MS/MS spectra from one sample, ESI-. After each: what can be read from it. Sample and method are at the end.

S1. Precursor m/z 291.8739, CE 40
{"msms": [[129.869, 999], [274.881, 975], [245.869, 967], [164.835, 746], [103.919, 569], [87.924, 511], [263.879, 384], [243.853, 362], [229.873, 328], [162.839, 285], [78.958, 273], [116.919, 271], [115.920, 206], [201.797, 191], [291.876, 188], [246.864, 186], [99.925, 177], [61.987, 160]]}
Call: Likely inorganic or metal-containing ion. (p = 0.80) The spectrum may be mixed. It comes off at 81 s.

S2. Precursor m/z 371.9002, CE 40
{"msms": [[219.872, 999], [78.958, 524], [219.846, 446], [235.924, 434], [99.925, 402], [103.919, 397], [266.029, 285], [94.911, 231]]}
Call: Likely inorganic or metal-containing ion. (p = 0.65). It comes off at 81 s.

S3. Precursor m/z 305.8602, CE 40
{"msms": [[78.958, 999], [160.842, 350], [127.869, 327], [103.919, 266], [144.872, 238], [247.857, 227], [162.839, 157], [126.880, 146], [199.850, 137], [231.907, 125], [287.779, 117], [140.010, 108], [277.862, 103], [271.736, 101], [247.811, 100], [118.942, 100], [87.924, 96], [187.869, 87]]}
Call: Likely inorganic or metal-containing ion. (p = 0.80) The spectrum may be mixed. It comes off at 79 s.

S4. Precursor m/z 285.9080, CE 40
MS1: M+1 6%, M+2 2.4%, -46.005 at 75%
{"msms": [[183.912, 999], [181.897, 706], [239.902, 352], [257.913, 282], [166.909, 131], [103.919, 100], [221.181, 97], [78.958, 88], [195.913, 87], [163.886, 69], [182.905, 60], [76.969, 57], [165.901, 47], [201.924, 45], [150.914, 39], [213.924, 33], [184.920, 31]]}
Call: Likely inorganic or metal-containing ion. (p = 0.80). It comes off at 80 s.

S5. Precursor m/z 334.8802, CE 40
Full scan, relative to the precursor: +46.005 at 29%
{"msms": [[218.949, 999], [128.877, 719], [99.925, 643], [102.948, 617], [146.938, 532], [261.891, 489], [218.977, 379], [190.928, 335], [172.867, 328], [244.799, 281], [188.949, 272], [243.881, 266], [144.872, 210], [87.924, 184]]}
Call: Likely inorganic or metal-containing ion. (p = 0.80). It comes off at 81 s.

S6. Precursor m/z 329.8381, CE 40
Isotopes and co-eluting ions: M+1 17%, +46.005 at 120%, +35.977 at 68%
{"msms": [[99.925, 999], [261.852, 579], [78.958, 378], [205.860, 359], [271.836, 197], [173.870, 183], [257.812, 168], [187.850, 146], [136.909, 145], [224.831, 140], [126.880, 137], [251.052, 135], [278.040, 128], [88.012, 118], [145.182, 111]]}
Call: Likely inorganic or metal-containing ion. (p = 0.80). It comes off at 81 s.

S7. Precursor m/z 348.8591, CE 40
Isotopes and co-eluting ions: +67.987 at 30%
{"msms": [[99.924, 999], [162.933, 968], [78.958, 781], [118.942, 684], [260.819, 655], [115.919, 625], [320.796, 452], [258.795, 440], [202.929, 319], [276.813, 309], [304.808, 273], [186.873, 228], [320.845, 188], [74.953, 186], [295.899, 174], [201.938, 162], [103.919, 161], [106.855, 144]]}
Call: Likely inorganic or metal-containing ion. (p = 0.80). It comes off at 80 s.

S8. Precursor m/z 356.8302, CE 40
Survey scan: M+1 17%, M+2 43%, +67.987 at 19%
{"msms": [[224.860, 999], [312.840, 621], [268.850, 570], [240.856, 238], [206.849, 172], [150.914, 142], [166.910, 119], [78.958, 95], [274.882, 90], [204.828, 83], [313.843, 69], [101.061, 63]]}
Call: Likely inorganic or metal-containing ion. (p = 0.80). It comes off at 79 s.

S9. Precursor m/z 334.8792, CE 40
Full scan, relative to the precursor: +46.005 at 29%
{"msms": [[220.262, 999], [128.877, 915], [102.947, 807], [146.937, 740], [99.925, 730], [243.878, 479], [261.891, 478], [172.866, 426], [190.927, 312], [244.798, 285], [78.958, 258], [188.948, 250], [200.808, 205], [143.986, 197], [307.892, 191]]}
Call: Likely inorganic or metal-containing ion. (p = 0.80). It comes off at 82 s.

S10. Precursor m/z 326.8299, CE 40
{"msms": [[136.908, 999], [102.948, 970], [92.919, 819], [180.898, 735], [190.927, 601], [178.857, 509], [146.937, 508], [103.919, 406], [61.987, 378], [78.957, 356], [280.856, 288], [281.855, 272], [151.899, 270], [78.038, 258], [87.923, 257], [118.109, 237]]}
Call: Likely inorganic or metal-containing ion. (p = 0.80) The spectrum may be mixed. It comes off at 81 s.

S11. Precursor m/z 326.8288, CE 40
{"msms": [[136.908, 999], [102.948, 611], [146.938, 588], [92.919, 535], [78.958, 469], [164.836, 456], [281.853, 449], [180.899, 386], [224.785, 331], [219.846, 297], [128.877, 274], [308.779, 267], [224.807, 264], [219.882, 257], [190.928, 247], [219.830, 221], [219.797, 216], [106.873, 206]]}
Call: Likely inorganic or metal-containing ion. (p = 0.80) The spectrum may be mixed. It comes off at 79 s.

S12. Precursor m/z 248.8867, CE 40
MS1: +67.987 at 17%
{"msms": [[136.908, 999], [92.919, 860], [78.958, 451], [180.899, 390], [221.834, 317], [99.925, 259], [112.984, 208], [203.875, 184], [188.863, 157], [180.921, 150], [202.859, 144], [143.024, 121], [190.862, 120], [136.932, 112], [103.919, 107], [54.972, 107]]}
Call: Likely inorganic or metal-containing ion. (p = 0.80). It comes off at 79 s.

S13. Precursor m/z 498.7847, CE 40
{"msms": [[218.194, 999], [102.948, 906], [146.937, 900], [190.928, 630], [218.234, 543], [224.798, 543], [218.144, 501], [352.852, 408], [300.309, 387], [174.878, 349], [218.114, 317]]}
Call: Likely inorganic or metal-containing ion. A better scan would help confirm this. (p = 0.78). It comes off at 81 s.

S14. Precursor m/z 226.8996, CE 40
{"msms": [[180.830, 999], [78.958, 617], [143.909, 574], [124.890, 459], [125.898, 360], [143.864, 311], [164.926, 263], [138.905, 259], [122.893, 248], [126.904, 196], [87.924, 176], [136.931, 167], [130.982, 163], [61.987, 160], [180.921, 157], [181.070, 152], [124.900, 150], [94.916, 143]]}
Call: Likely inorganic or metal-containing ion. (p = 0.80) The spectrum may be mixed. It comes off at 80 s.

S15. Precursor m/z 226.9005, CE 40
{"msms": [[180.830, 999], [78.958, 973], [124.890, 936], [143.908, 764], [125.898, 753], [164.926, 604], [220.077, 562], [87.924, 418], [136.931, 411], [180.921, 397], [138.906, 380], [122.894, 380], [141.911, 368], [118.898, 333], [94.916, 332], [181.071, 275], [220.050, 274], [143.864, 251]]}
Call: Likely inorganic or metal-containing ion. (p = 0.80) The spectrum may be mixed. It comes off at 79 s.

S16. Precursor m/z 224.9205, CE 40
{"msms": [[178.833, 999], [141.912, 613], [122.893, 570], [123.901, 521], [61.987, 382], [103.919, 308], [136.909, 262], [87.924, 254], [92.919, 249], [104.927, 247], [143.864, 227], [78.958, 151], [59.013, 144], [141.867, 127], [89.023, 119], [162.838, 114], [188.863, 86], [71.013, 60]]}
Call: Likely inorganic or metal-containing ion. (p = 0.80) The spectrum may be mixed. It comes off at 80 s.

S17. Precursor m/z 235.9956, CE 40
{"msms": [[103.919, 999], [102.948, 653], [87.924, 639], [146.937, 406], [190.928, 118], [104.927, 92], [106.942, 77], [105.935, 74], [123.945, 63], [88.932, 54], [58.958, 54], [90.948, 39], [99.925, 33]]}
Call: Likely inorganic or metal-containing ion. (p = 0.80) The spectrum may be mixed. It comes off at 82 s.

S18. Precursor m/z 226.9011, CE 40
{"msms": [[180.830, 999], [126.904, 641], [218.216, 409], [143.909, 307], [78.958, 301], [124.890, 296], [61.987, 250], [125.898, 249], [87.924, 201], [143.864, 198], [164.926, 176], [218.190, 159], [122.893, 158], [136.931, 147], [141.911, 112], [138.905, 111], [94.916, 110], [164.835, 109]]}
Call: Likely inorganic or metal-containing ion. A better scan would help confirm this. (p = 0.78) The spectrum may be mixed. It comes off at 81 s.

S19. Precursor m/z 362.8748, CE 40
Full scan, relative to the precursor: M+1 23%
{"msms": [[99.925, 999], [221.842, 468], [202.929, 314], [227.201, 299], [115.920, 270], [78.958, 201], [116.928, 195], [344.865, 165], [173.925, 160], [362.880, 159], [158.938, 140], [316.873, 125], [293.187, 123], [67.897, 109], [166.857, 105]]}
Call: Likely inorganic or metal-containing ion. (p = 0.80). It comes off at 80 s.

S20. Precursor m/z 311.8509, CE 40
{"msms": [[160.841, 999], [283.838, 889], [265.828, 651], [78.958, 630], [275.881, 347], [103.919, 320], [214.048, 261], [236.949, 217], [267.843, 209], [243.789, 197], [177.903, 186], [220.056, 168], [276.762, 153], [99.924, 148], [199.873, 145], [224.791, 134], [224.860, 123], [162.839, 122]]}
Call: Likely inorganic or metal-containing ion. A better scan would help confirm this. (p = 0.78) The spectrum may be mixed. It comes off at 79 s.

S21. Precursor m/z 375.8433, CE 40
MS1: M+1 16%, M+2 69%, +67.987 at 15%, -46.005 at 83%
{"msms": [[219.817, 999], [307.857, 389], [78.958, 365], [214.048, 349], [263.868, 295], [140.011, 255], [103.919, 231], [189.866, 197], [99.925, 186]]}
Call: Likely inorganic or metal-containing ion. (p = 0.80). It comes off at 80 s.

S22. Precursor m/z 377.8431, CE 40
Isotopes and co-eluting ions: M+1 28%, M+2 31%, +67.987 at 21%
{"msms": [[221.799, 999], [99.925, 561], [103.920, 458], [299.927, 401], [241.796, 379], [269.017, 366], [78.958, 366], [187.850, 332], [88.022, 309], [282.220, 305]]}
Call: Likely inorganic or metal-containing ion. (p = 0.65). It comes off at 80 s.

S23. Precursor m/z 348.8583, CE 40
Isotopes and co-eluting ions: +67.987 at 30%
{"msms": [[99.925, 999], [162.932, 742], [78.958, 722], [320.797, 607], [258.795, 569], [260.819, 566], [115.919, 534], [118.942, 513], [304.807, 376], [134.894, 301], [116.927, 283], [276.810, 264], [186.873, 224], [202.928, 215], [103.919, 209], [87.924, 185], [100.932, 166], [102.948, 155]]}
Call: Likely inorganic or metal-containing ion. (p = 0.65). It comes off at 80 s.

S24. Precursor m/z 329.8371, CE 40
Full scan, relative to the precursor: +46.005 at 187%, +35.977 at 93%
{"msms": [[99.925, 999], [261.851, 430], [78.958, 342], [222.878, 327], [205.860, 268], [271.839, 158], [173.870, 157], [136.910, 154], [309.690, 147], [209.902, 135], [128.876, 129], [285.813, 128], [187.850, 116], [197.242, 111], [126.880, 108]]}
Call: Likely inorganic or metal-containing ion. (p = 0.80). It comes off at 81 s.

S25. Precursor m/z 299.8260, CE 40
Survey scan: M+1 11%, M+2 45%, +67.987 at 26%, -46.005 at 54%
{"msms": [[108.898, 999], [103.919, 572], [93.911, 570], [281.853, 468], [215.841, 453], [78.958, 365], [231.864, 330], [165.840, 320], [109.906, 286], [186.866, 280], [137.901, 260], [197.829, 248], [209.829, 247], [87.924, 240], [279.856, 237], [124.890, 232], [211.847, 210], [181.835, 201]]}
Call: Likely inorganic or metal-containing ion. (p = 0.80). It comes off at 79 s.

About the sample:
Species: Edwardsiella tarda
MS platform: Agilent 6470A
Time: 5 h
Material: Bacterial cells
Strain: ATCC 15947
Medium: M9 minimal medium
Treatment: exogenous L-arginine
Sample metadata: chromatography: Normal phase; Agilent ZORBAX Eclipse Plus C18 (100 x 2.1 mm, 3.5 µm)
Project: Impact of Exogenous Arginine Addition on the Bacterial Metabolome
